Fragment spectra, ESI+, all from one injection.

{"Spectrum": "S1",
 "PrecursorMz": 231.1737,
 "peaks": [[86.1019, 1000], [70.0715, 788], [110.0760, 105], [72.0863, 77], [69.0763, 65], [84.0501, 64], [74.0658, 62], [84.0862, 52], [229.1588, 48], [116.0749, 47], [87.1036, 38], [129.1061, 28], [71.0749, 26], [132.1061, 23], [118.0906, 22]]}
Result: Best ion formula, uncertain: C11H23N2O3+. The call may need more than this one scan. Much of the strong signal is not assigned to this ion. Observed at 58 s.

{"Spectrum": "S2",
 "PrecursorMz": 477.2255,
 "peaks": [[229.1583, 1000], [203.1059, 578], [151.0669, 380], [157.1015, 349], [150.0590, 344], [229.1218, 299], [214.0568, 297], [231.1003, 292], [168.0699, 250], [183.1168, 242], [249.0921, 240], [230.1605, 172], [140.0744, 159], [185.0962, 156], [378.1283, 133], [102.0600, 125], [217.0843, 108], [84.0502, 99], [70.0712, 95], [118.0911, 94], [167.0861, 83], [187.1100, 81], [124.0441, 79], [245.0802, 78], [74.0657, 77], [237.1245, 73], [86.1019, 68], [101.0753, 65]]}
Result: Ion C19H33N4O10+, likely [M+H]+ of C19H32N4O10; structure open. A better scan would help confirm this. Observed at 66 s.
Fragment ions: m/z 157.1015 C12H13+ | m/z 167.0861 C13H11+ | m/z 183.1168 C14H15+ | m/z 185.0962 C13H13O+ | m/z 203.1059 C13H15O2+ | m/z 214.0568 C5H12NO8+ | m/z 229.1218 C15H17O2+ | m/z 229.1583 C16H21O+ | m/z 237.1245 C12H17N2O3+ | m/z 249.0921 C17H13O2+ | m/z 378.1283 C17H20N3O7+ (C2H13NO3 lost)
Candidates for C19H32N4O10 [M+H]+, with the chance of each: CC(C)C(NC(=O)C(CCC(=O)O)NC(=O)C(CCC(=O)O)NC(=O)C(N)C(C)O)C(=O)O (in silico) (0.10) | other (0.90)

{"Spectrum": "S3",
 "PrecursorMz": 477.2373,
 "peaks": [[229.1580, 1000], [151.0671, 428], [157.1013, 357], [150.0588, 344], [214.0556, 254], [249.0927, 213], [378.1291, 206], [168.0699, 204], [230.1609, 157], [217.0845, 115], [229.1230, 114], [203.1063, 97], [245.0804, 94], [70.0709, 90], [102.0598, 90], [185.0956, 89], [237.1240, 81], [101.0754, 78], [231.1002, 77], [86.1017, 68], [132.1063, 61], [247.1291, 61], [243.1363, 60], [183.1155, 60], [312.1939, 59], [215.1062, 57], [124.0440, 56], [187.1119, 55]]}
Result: Ion C20H37N4O7S+, likely [M+H]+ of C20H36N4O7S; structure open. Likely class: Polypeptides. Observed at 72 s.
Fragment ions: m/z 124.0440 C3H10NO2S+ | m/z 150.0588 C5H12NO2S+ | m/z 157.1013 C12H13+ | m/z 168.0699 C5H14NO3S+ | m/z 183.1155 C14H15+ | m/z 185.0956 C13H13O+ | m/z 187.1119 C13H15O+ | m/z 203.1063 C13H15O2+ | m/z 215.1062 C14H15O2+ | m/z 229.1230 C15H17O2+ | m/z 229.1580 C16H21O+ | m/z 237.1240 C12H17N2O3+
Candidates for C20H36N4O7S [M+H]+, with the chance of each: CCC(C)C(NC(=O)C1CCCN1C(=O)C(CCS(C)=O)NC(=O)C(N)C(C)O)C(=O)O (in silico) (0.08) | CC(C)CC(NC(=O)C1CCCN1C(=O)C(CCS(C)=O)NC(=O)C(N)C(C)O)C(=O)O (in silico) (0.03) | other (0.89)

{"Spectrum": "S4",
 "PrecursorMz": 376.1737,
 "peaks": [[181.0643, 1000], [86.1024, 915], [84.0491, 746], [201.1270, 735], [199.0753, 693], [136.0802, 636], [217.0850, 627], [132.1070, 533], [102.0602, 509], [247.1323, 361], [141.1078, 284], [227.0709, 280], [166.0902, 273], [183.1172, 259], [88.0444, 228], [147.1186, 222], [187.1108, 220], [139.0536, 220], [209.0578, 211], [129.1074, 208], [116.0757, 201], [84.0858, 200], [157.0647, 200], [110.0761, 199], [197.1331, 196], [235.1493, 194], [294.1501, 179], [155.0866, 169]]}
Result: Losses from the precursor: C5H7NO3 to 247.1323. No confident formula. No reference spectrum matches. Observed at 73 s.

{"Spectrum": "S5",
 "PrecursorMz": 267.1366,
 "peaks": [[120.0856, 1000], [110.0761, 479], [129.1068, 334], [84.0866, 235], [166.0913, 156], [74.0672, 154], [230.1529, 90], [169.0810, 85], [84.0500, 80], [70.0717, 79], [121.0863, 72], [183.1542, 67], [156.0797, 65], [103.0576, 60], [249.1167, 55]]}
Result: Best ion formula, uncertain: C18H19O2+. The call may need more than this one scan. Much of the strong signal is not assigned to this ion. Observed at 88 s.

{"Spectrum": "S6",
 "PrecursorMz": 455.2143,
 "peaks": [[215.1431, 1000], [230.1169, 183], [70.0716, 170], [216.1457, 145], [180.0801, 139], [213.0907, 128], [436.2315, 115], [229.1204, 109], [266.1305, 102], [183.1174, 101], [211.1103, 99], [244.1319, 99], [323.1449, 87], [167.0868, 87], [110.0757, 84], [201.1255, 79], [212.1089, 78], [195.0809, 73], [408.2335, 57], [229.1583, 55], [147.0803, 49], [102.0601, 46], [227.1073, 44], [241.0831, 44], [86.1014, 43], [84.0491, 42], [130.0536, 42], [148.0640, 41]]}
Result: Best ion formula, uncertain: C20H31N4O8+. The call may need more than this one scan. Observed at 108 s.
Fragment ions: m/z 147.0803 C10H11O+ | m/z 167.0868 C13H11+ | m/z 180.0801 C13H10N+ | m/z 183.1174 C14H15+ | m/z 195.0809 C14H11O+ | m/z 212.1089 C14H14NO+ | m/z 213.0907 C14H13O2+ | m/z 215.1431 C15H19O+ | m/z 227.1073 C15H15O2+ | m/z 229.1583 C16H21O+ | m/z 230.1169 C14H16NO2+ | m/z 241.0831 C10H13N2O5+ | m/z 323.1449 C12H23N2O8+
Candidates for C20H30N4O8 [M+H]+, with the chance of each: CC(C)C(NC(=O)C1CCCN1C(=O)C(CCC(=O)O)NC(=O)C1CCC(=O)N1)C(=O)O (in silico) (0.10) | other (0.90)

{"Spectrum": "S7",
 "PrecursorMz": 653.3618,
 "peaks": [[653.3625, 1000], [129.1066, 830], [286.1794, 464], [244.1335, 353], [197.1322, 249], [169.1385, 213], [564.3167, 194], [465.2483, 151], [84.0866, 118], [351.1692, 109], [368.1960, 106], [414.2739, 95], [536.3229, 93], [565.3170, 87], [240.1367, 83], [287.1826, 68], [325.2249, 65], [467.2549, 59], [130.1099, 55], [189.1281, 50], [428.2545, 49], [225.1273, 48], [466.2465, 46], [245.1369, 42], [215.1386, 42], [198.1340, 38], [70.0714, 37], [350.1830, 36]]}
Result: Ion C29H49N8O9+, likely [M+H]+ of C29H48N8O9; structure open. Likely class: Polypeptides. Observed at 123 s.
Fragment ions: m/z 189.1281 C13H17O+ | m/z 197.1322 C15H17+ | m/z 225.1273 C16H17O+ | m/z 244.1335 C15H18NO2+ | m/z 536.3229 C25H42N7O6+ | m/z 564.3167 C26H42N7O7+ (C3H7NO2 lost) | m/z 653.3625 C29H49N8O9+ (precursor)
Candidates for C29H48N8O9 [M+H]+, with the chance of each: CC(NC(=O)C(NC(=O)C1CCCN1C(=O)C(CCCCN)NC(=O)C(CCC(N)=O)NC(=O)C1CCC(=O)N1)C(C)C)C(=O)O (in silico) (0.14) | other (0.86)

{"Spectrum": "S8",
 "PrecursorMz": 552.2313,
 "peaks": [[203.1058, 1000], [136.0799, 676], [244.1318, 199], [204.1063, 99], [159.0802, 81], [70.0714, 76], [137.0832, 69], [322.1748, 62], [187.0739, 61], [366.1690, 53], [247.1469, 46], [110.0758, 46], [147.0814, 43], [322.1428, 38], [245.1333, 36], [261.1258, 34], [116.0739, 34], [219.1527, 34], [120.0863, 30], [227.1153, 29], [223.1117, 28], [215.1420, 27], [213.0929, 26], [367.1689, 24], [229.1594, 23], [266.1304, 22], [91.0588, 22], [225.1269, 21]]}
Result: [M+H]+ of C24H33N5O10; a weak lead is CC(NC(=O)C(N)CC(=O)O)C(=O)NC(Cc1ccc(O)cc1)C(=O)N1CCCC1C(=O)NC(CO)C(=O)O or something close to it. Observed at 129 s.
Fragment ions: m/z 147.0814 C10H11O+ | m/z 159.0802 C11H11O+ | m/z 203.1058 C13H15O2+
Candidates for C24H33N5O10 [M+H]+, with the chance of each: CC(NC(=O)C(N)CC(=O)O)C(=O)NC(Cc1ccc(O)cc1)C(=O)N1CCCC1C(=O)NC(CO)C(=O)O (0.52) | other (0.48)

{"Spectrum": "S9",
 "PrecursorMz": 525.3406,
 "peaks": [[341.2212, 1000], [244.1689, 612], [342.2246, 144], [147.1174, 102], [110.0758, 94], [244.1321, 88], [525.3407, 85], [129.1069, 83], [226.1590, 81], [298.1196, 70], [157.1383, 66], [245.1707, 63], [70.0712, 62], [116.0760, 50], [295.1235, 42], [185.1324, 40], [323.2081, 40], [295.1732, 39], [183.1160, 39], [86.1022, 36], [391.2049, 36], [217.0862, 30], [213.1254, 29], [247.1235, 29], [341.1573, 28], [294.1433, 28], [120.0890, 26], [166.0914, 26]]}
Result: Best ion formula, uncertain: C25H45N6O6+. Observed at 131 s.
Fragment ions: m/z 147.1174 C11H15+ | m/z 185.1324 C14H17+ | m/z 226.1590 C16H20N+ | m/z 244.1689 C16H22NO+ | m/z 341.2212 C16H29N4O4+ | m/z 525.3407 C25H45N6O6+ (precursor)

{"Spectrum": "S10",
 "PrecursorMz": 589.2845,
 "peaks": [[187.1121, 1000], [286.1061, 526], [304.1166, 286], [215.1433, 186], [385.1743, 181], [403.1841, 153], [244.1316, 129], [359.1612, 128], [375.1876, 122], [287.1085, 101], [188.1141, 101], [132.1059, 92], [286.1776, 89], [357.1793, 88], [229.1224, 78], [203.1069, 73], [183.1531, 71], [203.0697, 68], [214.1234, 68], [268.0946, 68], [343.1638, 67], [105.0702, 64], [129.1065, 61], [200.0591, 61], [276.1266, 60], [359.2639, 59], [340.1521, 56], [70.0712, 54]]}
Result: Best ion formula, uncertain: C24H41N6O11+. A better scan would help confirm this. Observed at 133 s.
Fragment ions: m/z 105.0702 C8H9+ | m/z 187.1121 C13H15O+ | m/z 203.1069 C13H15O2+ | m/z 214.1234 C14H16NO+ | m/z 215.1433 C15H19O+ | m/z 276.1266 C16H14N5+ | m/z 340.1521 C15H22N3O6+ | m/z 359.2639 C17H35N4O4+

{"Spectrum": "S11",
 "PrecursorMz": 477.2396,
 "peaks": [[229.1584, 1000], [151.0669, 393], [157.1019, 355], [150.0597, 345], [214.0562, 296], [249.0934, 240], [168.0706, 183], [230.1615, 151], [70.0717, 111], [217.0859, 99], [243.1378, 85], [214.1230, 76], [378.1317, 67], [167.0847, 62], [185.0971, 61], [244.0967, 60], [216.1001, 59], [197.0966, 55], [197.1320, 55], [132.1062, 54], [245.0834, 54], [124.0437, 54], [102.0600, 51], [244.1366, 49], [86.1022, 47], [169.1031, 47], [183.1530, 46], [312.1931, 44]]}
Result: Best ion formula, uncertain: C20H37N4O7S+. A better scan would help confirm this. Observed at 141 s.
Fragment ions: m/z 124.0437 C3H10NO2S+ | m/z 150.0597 C5H12NO2S+ | m/z 157.1019 C12H13+ | m/z 168.0706 C5H14NO3S+ | m/z 185.0971 C13H13O+ | m/z 197.1320 C15H17+ | m/z 214.1230 C14H16NO+ | m/z 217.0859 C13H13O3+ | m/z 229.1584 C16H21O+ | m/z 243.1378 C16H19O2+ | m/z 244.1366 C12H22NO2S+ | m/z 378.1317 C14H24N3O7S+ (C6H13N lost)

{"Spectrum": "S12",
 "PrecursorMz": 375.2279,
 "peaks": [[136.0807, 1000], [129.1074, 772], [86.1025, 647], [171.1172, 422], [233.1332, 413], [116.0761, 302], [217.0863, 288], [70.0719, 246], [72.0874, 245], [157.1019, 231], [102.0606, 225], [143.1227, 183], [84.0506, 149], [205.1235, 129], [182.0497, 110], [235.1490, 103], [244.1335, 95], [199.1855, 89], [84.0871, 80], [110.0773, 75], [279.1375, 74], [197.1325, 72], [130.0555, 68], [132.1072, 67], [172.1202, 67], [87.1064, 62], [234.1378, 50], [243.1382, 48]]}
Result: Best ion formula, uncertain: C16H31N4O6+. The call may need more than this one scan. Much of the strong signal is not assigned to this ion. Observed at 150 s.

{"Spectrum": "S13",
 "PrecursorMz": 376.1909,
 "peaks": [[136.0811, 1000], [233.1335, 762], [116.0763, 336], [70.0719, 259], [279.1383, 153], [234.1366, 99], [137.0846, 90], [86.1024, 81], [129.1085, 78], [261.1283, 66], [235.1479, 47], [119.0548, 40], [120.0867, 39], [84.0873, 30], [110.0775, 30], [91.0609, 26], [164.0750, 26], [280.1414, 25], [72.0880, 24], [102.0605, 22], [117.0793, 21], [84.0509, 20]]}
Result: Composition C19H26N3O5+; not identified further. Much of the strong signal is not assigned to this ion. Observed at 153 s.

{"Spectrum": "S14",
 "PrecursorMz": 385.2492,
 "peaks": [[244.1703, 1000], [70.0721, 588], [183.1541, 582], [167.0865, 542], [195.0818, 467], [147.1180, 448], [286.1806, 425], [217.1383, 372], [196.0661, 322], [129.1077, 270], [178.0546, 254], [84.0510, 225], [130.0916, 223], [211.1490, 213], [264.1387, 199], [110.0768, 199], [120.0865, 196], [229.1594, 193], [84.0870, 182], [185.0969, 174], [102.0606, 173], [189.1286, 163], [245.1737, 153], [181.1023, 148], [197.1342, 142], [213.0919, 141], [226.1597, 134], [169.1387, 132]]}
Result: Best ion formula, uncertain: C18H33N4O5+. The call may need more than this one scan. Observed at 154 s.
Fragment ions: m/z 147.1180 C11H15+ | m/z 167.0865 C13H11+ | m/z 181.1023 C14H13+ | m/z 185.0969 C13H13O+ | m/z 189.1286 C13H17O+ | m/z 195.0818 C14H11O+ | m/z 197.1342 C15H17+ | m/z 211.1490 C16H19+ | m/z 226.1597 C16H20N+ | m/z 229.1594 C16H21O+ | m/z 244.1703 C16H22NO+

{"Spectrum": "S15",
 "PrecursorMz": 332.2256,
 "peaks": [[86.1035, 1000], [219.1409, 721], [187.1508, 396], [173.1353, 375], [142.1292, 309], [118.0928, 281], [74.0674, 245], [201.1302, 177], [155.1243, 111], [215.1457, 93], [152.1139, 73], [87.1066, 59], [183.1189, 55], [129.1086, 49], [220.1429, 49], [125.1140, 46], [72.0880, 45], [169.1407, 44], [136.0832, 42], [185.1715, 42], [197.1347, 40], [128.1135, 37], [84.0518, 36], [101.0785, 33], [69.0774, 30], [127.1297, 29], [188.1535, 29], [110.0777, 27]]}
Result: Best ion formula, uncertain: C20H30NO3+. The call may need more than this one scan. Much of the strong signal is not assigned to this ion. Observed at 170 s.

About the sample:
Source: Staphylococcus aureus
Mass spectrometer: maXis
Preparation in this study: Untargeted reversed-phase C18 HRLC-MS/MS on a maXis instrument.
Run details: medium: RPMI; method: RP-C18 untargeted LC-MS/MS, maXis
Project: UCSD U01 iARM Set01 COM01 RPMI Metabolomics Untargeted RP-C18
